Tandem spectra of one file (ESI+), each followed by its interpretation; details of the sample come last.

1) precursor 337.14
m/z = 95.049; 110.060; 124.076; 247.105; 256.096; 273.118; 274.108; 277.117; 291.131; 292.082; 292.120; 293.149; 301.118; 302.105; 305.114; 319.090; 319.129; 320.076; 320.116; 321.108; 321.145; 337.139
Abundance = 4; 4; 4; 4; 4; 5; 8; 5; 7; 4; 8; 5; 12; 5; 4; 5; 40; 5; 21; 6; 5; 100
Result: No annotation. Elutes at 144 s.

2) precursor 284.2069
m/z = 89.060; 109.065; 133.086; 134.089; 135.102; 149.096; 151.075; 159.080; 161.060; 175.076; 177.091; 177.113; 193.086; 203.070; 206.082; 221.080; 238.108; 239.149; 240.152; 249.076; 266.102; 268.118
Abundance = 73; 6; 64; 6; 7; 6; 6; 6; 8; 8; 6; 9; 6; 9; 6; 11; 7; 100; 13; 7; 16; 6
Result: Small ions: 135.102 C6H15O3+. Elutes at 142 s.

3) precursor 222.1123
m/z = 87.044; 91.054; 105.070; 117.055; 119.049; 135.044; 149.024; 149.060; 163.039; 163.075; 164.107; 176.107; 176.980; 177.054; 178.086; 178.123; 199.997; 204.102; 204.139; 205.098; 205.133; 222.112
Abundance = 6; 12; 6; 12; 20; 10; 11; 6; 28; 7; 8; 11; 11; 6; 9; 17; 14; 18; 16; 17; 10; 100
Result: Small ions: 117.055 C5H9O3+, 105.070 C8H9+, 91.054 C7H7+, 87.044 C4H7O2+. Commonly read as 91.054 (benzyl or tropylium), though other structures fit. Elutes at 137 s.

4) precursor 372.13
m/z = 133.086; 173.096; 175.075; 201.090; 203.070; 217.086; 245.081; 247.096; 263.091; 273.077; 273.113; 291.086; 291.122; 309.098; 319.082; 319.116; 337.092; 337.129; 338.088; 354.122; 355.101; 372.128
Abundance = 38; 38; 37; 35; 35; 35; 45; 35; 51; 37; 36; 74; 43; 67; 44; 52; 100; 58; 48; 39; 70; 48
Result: No annotation. Elutes at 145 s.

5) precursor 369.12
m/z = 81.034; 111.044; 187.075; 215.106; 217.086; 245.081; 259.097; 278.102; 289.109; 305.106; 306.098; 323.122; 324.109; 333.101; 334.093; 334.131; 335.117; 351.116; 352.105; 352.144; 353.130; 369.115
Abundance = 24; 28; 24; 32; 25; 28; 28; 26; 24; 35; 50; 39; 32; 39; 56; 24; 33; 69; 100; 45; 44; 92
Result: Likely metal adduct ion. Estimated probability 0.52. Elutes at 139 s.

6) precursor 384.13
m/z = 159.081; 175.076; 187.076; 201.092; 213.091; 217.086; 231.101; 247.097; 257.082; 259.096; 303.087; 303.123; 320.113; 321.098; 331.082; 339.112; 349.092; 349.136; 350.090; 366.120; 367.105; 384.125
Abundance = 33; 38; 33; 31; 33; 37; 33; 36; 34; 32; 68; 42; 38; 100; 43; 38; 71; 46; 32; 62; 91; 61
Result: Unassigned. Elutes at 139 s.

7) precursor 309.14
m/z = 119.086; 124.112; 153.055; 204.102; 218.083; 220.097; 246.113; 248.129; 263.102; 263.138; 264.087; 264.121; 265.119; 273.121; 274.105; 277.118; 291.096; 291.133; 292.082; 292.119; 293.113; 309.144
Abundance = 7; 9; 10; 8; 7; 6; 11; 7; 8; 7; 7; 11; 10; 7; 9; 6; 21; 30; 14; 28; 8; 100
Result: Likely calcium adduct ion: CaC12H29O4S+. Estimated probability 0.65. Elutes at 143 s.

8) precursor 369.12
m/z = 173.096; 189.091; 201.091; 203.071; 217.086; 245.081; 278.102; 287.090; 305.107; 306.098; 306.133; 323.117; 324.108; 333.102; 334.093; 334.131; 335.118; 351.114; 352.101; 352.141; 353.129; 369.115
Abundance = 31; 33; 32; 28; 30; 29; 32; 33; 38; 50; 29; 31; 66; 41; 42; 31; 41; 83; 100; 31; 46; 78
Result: Likely metal adduct ion. Estimated probability 0.52. Elutes at 141 s.

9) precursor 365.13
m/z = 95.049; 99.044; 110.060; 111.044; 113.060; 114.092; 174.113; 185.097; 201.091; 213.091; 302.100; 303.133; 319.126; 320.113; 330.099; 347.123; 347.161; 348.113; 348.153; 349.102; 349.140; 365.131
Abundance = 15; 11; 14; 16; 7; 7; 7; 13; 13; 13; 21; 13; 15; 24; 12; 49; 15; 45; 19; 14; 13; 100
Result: No annotation. Elutes at 141 s.

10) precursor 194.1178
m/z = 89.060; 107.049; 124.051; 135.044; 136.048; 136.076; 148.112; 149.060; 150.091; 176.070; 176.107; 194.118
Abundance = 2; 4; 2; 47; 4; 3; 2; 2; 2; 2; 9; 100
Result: Small ions: 148.112 C10H14N+. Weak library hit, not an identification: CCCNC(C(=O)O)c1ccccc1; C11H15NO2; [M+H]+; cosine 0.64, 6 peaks. Elutes at 140 s.

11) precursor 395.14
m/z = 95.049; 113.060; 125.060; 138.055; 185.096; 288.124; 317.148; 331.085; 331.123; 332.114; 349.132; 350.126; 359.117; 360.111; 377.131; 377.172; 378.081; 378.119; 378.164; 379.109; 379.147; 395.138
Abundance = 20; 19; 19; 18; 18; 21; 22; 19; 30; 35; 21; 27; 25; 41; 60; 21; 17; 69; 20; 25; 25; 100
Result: Likely calcium adduct ion: CaC13H29N3O6S+. This scan alone may not settle the call. Estimated probability 0.68. Elutes at 144 s.

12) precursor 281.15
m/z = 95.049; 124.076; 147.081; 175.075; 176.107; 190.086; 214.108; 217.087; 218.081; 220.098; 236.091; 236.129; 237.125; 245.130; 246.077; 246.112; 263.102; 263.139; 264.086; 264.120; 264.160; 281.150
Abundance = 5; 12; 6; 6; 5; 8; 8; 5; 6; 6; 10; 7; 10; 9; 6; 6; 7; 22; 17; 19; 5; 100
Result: Unassigned. Elutes at 144 s.

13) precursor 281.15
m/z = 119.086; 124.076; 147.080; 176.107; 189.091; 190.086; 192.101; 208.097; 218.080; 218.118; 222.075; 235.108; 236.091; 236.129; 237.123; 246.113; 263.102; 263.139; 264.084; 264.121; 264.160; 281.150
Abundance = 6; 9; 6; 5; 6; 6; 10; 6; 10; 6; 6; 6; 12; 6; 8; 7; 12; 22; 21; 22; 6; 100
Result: Small ions: 119.086 C9H11+. Elutes at 137 s.

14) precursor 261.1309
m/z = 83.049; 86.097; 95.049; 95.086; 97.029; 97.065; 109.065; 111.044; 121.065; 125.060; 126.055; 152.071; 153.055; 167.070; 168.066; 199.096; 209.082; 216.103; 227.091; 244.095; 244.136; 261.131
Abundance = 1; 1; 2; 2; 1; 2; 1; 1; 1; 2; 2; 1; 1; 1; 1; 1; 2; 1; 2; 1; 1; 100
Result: Small ions: 95.086 C7H11+, 86.097 C5H12N+. Commonly read as 86.097 (leucine or isoleucine immonium), though other structures fit. Elutes at 139 s.

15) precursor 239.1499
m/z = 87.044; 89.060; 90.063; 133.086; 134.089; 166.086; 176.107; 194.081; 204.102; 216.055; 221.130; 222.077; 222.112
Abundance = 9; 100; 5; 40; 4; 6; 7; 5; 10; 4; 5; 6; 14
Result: Small ions: 89.060 C4H9O2+. Commonly read as 89.060 (polyethylene glycol unit), though other structures fit. Elutes at 142 s.

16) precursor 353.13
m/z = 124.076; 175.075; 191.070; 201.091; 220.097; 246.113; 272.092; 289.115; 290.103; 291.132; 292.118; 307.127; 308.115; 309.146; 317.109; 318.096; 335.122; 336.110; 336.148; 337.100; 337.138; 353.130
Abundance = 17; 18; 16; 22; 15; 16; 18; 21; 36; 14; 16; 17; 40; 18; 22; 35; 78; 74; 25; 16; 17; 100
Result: Unassigned. Elutes at 142 s.

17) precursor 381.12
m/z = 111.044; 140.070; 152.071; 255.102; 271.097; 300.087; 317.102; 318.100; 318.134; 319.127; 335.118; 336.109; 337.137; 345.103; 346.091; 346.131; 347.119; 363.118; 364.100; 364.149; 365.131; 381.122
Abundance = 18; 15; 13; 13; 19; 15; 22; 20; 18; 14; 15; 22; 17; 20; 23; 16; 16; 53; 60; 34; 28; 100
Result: Unknown. Elutes at 140 s.

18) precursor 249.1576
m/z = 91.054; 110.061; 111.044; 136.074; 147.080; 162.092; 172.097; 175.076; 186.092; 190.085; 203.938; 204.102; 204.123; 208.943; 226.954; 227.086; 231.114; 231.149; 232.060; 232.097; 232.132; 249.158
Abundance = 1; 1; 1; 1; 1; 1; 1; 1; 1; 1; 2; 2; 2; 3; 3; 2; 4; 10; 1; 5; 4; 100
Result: No annotation. Elutes at 140 s.

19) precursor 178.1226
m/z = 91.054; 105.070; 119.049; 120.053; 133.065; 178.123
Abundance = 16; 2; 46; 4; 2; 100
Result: Small ions: 91.054 C7H7+. Commonly read as 91.054 (benzyl or tropylium), though other structures fit. Elutes at 141 s.

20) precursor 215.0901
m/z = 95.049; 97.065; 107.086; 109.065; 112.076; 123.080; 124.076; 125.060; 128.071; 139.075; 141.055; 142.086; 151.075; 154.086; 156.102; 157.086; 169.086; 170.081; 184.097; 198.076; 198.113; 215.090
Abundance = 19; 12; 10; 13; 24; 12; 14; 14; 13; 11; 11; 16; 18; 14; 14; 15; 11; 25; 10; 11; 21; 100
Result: Small ions: 107.086 C8H11+. Elutes at 142 s.

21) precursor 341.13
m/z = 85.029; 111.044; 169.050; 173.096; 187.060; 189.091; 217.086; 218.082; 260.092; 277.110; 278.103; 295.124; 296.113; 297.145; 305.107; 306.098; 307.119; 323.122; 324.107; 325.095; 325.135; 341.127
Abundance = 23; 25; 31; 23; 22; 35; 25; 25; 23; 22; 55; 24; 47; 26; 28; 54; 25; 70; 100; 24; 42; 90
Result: Likely metal adduct ion. Estimated probability 0.65. Elutes at 143 s.

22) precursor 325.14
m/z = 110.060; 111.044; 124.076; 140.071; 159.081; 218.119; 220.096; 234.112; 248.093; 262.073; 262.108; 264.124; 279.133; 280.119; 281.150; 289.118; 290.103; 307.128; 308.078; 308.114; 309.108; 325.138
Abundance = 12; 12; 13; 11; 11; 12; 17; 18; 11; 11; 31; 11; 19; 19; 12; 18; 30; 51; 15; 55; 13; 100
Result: Not annotated. Elutes at 144 s.

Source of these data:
Source given for the study: environmental samples
Instrument: Q Exactive
Preparation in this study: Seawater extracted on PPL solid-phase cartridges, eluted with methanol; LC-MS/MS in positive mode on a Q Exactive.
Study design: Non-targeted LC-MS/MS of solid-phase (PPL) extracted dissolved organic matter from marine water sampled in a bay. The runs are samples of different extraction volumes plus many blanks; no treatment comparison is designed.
Material: seawater dissolved organic matter
Method: positive mode
Extract: PPL solid-phase extraction
Dataset: Marine DOM Hawaii K-Bay Survey
Accession: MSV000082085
